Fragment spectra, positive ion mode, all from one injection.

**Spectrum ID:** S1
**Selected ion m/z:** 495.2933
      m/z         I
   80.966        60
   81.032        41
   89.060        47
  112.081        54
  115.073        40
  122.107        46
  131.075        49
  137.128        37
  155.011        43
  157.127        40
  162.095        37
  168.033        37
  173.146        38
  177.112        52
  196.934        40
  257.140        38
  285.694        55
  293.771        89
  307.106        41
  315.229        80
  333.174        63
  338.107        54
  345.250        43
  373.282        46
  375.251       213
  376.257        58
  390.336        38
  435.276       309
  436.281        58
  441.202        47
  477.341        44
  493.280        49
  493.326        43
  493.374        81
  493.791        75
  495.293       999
Ion formula probably C25H44NaO8+. This scan alone may not settle the call. Retention time: 403 s.

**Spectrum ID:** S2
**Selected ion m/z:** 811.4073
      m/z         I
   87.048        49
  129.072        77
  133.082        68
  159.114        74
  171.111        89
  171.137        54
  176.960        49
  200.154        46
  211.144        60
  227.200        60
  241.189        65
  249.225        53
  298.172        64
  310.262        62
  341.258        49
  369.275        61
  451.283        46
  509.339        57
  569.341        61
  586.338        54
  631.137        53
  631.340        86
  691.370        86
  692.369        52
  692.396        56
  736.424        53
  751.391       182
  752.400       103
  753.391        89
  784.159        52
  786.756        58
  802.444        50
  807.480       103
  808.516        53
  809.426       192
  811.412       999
Ion formula probably C39H64NaO16+. This scan alone may not settle the call. Retention time: 403 s.
Annotated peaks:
  811.412 C39H64NaO16+ (precursor)
  753.391 C37H62NaO14+ (C2H2O2 lost)
  631.340 C33H52NaO10+
  569.341 C32H50NaO7+
  227.200 C14H27O2+
  171.137 C10H19O2+

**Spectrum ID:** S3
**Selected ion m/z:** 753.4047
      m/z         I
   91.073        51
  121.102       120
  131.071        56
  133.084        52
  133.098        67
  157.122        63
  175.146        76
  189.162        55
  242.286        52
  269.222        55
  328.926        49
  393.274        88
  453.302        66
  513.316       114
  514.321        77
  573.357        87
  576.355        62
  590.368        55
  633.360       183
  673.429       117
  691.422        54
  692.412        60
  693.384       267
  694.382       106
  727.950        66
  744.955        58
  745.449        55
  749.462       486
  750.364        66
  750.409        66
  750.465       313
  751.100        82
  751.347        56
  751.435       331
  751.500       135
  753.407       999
Neutral losses: C2H4O2 to 693.384. By mass alone: 121.102 C9H13+. No formula scored well. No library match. Retention time: 403 s.

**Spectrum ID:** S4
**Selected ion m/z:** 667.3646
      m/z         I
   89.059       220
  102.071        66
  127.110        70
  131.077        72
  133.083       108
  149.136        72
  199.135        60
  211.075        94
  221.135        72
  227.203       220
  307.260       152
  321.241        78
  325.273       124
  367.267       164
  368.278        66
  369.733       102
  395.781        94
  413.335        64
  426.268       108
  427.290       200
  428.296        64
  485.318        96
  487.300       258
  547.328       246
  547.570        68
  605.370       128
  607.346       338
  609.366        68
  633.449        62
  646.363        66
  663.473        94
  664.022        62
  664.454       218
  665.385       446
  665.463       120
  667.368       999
Neutral losses: C2H4O2 to 607.346, C6H12O6 to 487.300. By mass alone: 89.059 C4H9O2+. Commonly read as 89.059 (polyethylene glycol unit), though other structures fit. No formula scored well. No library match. Retention time: 403 s.

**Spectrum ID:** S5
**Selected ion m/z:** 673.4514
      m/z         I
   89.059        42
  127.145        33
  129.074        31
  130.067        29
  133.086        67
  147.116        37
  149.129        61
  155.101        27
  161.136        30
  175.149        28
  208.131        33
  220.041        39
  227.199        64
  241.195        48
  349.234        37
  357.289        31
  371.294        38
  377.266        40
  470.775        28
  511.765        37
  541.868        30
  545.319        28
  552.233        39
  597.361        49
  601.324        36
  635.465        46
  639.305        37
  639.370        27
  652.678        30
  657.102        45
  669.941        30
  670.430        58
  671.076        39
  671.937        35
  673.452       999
Ion formula probably C36H65O11+. This scan alone may not settle the call. Retention time: 404 s.

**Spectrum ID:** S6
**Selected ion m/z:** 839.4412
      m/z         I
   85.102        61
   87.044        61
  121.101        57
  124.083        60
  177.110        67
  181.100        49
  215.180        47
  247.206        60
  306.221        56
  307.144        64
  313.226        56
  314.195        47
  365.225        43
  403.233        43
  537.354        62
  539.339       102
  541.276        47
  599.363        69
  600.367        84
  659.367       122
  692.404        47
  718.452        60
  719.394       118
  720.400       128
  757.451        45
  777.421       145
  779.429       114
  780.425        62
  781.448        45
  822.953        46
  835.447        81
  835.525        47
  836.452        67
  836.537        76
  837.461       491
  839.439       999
Ion formula probably C41H68NaO16+. This scan alone may not settle the call. Retention time: 404 s.
Annotated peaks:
  839.439 C41H68NaO16+ (precursor)
  659.367 C35H56NaO10+
  599.363 C28H55O13+
  539.339 C26H51O11+
  247.206 C17H27O+
  215.180 C16H23+
  181.100 C14H13+
  177.110 C8H17O4+
  121.101 C9H13+
  87.044 C4H7O2+
  85.102 C6H13+

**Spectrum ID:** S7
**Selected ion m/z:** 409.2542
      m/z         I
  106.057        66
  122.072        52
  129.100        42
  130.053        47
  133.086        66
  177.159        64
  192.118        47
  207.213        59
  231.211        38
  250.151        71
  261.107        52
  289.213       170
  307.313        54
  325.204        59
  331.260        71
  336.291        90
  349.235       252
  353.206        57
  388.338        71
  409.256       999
Ion formula probably C21H38NaO6+. This scan alone may not settle the call. Retention time: 405 s.
Annotated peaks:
  409.256 C21H38NaO6+ (precursor)
  331.260 C20H36NaO2+ (CH2O4 lost)
  231.211 C17H27+

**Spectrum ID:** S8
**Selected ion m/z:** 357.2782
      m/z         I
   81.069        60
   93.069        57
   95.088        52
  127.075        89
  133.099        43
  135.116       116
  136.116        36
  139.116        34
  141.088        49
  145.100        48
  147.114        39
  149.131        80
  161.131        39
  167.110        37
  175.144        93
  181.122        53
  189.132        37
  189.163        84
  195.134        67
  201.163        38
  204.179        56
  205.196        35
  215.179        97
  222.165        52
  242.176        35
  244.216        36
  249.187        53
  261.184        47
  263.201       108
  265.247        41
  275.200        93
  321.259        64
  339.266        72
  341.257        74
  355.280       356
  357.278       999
Ion formula probably C24H37O2+. Retention time: 406 s.
Annotated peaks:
  357.278 C24H37O2+ (precursor)
  339.266 C24H35O+ (H2O lost)
  321.259 C24H33+ (2 H2O lost)
  275.200 C18H27O2+ (C6H10 lost)
  263.201 C17H27O2+ (C7H10 lost)
  261.184 C17H25O2+ (C7H12 lost)
  215.179 C16H23+
  205.196 C15H25+
  201.163 C15H21+
  189.163 C14H21+
  181.122 C11H17O2+
  161.131 C12H17+
  149.131 C11H17+
  147.114 C11H15+
  145.100 C11H13+
  135.116 C10H15+
  133.099 C10H13+
  127.075 C7H11O2+
  93.069 C7H9+
  81.069 C6H9+

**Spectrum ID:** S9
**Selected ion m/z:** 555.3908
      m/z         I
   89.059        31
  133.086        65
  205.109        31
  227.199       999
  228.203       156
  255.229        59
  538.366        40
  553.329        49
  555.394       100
Ion formula probably C27H51N6O6+. This spectrum alone may not be enough to confirm it. Retention time: 406 s.

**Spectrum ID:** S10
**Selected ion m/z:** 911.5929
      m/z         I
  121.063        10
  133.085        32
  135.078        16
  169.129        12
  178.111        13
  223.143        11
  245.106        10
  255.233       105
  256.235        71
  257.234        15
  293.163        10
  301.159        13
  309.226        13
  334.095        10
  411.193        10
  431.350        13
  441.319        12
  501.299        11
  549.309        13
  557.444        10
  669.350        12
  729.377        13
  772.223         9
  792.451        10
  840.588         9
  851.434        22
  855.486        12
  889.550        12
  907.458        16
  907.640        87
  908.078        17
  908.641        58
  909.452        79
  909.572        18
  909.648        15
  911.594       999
Ion formula probably C62H80NaO4+. Another ion of the same compound would help confirm this. Retention time: 408 s.

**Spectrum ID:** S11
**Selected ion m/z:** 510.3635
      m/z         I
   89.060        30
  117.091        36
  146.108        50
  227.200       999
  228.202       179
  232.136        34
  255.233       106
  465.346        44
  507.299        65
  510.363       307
Likely formula C25H48O9 ([M+NH4]+, ion C25H52NO9+). Retention time: 409 s.
Annotated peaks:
  510.363 C25H52NO9+ (precursor)
  227.200 C14H27O2+
Possible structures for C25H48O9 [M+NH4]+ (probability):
  CCCCCCCCCCCC(=O)OCCOCCOCCOCCOCCOCCC(=O)O, p=0.47
  CCCCCCCCCCCC(=O)OCCOCCOCCOCCOCCOCC(=O)OC, p=0.17
  something else, p=0.36

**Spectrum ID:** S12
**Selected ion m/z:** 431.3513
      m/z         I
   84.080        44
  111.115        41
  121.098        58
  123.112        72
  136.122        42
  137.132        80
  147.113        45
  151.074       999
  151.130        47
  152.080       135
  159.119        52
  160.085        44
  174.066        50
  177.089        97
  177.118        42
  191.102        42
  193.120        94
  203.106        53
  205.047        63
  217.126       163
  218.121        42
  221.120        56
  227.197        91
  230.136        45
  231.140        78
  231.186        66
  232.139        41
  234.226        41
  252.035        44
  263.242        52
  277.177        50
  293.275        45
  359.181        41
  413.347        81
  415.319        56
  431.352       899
The ion is C28H47O3+. This scan alone may not settle the call. Retention time: 409 s.
Annotated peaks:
  431.352 C28H47O3+ (precursor)
  415.319 C27H43O3+ (CH4 lost)
  277.177 C17H25O3+
  227.197 C14H27O2+
  203.106 C13H15O2+
  193.120 C12H17O2+
  177.089 C11H13O2+
  151.074 C9H11O2+
  137.132 C10H17+
  111.115 C8H15+

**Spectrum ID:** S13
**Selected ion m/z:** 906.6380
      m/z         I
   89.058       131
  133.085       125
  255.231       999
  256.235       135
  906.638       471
Likely CCCCCCCCCCCCCC(=O)OCCOCCOCCOCCOCCOCCOCCOCCOCCOCCOCCOCCOCCOCCOCCO or a close isomer (C44H88O17, [M+NH4]+). Likely class: Fatty Acyls. Retention time: 409 s.
Annotated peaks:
  906.638 C44H92NO17+ (precursor)
  255.231 C16H31O2+
  133.085 C6H13O3+
  89.058 C4H9O2+
Possible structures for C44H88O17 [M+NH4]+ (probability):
  CCCCCCCCCCCCCC(=O)OCCOCCOCCOCCOCCOCCOCCOCCOCCOCCOCCOCCOCCOCCOCCO, p=0.75
  something else, p=0.25

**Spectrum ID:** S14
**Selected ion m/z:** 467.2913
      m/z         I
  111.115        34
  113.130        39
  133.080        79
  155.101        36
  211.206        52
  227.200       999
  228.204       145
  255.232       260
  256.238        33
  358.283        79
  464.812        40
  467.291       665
[M+Na]+ of C31H40O2; best candidate, uncertain: Menaquinone-4, CC(C)=CCCC(C)=CCCC(C)=CCCC(C)=CCC1=C(C)C(=O)c2ccccc2C1=O. This scan alone may not settle the call. Retention time: 410 s.
Annotated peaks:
  467.291 C31H40NaO2+ (precursor)
  255.232 C16H31O2+
  227.200 C14H27O2+
  211.206 C14H27O+
Possible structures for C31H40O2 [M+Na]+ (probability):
  Menaquinone-4, CC(C)=CCCC(C)=CCCC(C)=CCCC(C)=CCC1=C(C)C(=O)c2ccccc2C1=O, p=0.53
  something else, p=0.47

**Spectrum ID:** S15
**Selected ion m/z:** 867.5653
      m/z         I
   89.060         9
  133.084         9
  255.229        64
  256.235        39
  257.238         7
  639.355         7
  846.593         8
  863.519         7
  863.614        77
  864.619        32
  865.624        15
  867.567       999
Ion formula probably C42H84NaO16+. Another ion of the same compound would help confirm this. Retention time: 410 s.

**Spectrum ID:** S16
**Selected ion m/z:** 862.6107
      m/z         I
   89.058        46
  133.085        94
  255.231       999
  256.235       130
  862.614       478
Likely CCCCCCCCCCCCCC(=O)OCCOCCOCCOCCOCCOCCOCCOCCOCCOCCOCCOCCOCCOCCO or a close isomer (C42H84O16, [M+NH4]+). Likely class: Fatty Acyls. Retention time: 410 s.
Annotated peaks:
  862.614 C42H88NO16+ (precursor)
  255.231 C16H31O2+
  133.085 C6H13O3+
  89.058 C4H9O2+
Possible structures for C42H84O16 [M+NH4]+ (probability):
  CCCCCCCCCCCCCC(=O)OCCOCCOCCOCCOCCOCCOCCOCCOCCOCCOCCOCCOCCOCCO, p=0.78
  something else, p=0.22

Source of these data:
Source: Homo sapiens
MS platform: maXis
Study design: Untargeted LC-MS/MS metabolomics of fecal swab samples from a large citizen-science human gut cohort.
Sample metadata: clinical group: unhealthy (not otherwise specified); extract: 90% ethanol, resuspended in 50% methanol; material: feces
Project: AmericanGut3K dataset
Tags: Fecal
Repository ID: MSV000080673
